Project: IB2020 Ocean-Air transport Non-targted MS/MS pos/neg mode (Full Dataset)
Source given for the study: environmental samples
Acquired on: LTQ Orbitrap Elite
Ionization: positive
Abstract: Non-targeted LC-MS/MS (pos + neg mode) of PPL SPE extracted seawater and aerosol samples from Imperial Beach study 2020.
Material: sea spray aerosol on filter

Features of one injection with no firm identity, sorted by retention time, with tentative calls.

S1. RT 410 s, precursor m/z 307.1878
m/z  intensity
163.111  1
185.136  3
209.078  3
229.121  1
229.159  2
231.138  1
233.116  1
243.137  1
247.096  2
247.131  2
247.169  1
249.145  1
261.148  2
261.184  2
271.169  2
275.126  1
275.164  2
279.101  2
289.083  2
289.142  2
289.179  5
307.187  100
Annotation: Ion formula probably C16H28NaO4+. This scan alone may not settle the call.

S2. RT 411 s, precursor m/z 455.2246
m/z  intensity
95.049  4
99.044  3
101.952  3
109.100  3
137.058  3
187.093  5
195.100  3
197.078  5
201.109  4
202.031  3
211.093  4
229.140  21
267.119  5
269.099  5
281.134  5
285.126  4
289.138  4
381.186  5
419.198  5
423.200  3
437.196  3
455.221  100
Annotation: Low-mass fragments fit 109.100 C8H13+, 99.044 C5H7O2+, 95.049 C6H7O+. Formula: undetermined. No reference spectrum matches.

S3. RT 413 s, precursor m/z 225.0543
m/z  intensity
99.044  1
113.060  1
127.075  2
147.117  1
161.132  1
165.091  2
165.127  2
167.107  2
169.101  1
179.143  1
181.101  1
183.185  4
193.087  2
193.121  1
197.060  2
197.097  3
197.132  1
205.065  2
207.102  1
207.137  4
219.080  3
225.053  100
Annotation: Neutral losses: CO to 197.060. Low-mass fragments fit 113.060 C6H9O2+, 99.044 C5H7O2+. Formula: undetermined. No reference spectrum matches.

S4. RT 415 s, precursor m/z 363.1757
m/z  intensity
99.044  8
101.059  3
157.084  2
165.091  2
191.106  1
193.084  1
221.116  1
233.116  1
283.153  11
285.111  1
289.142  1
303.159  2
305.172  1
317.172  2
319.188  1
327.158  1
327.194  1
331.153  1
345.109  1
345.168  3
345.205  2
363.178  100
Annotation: Ion formula probably C18H28NaO6+. This scan alone may not settle the call.
Peaks:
99.044 C5H7O2+
101.059 C5H9O2+
157.084 C6H14NaO3+
165.091 C10H13O2+
191.106 C12H15O2+
193.084 C9H14NaO3+
221.116 C13H17O3+
283.153 C15H23O5+ (loss of C3H5NaO)
289.142 C17H21O4+ (loss of CH7NaO2)
303.159 C18H23O4+ (loss of H5NaO2)
305.172 C16H26NaO4+ (loss of C2H2O2)
317.172 C17H26NaO4+ (loss of CH2O2)
319.188 C17H28NaO4+ (loss of CO2)
363.178 C18H28NaO6+ (precursor)

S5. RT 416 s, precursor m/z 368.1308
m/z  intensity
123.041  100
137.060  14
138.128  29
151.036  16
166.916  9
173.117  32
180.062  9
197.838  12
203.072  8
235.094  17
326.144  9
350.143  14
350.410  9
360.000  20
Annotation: Low-mass fragments fit 173.117 C9H17O3+, 138.128 C9H16N+, 137.060 C8H9O2+. Formula candidates: C15H23NNaO8+, score 0.50. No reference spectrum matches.

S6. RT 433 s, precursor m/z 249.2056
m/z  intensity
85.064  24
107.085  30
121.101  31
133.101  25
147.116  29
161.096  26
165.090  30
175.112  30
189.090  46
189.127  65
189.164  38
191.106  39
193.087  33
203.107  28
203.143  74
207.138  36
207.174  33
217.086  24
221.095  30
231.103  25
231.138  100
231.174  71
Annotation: Ion formula probably C13H29O4+. This spectrum alone may not be enough to confirm it.

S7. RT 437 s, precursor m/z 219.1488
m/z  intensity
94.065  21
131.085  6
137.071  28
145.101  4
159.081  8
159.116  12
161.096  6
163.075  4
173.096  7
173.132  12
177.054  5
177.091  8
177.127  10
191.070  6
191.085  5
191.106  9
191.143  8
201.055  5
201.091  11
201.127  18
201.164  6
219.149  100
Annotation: Likely 1-cyclohexyl-3-phenylurea, O=C(Nc1ccccc1)NC1CCCCC1 (C13H18N2O, [M+H]+).
Chance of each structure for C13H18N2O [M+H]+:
1-cyclohexyl-3-phenylurea, O=C(Nc1ccccc1)NC1CCCCC1 (72%)
not listed (28%)
Peaks:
94.065 C6H8N+
131.085 C10H11+ (loss of C3H8N2O)
137.071 C7H9N2O+ (loss of C6H10)
145.101 C11H13+ (loss of C2H6N2O)
159.081 C11H11O+ (loss of C2H8N2)
159.116 C12H15+ (loss of CH4N2O)
161.096 C11H13O+ (loss of C2H6N2)
173.096 C12H13O+ (loss of CH6N2)
177.127 C12H17O+ (loss of CH2N2)
219.149 C13H19N2O+ (precursor)

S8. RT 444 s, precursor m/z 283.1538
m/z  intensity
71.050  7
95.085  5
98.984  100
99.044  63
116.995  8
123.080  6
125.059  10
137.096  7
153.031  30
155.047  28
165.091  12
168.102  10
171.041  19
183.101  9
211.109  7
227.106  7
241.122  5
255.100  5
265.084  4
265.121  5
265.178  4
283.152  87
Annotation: The ion is C15H23O5+. This scan alone may not settle the call.
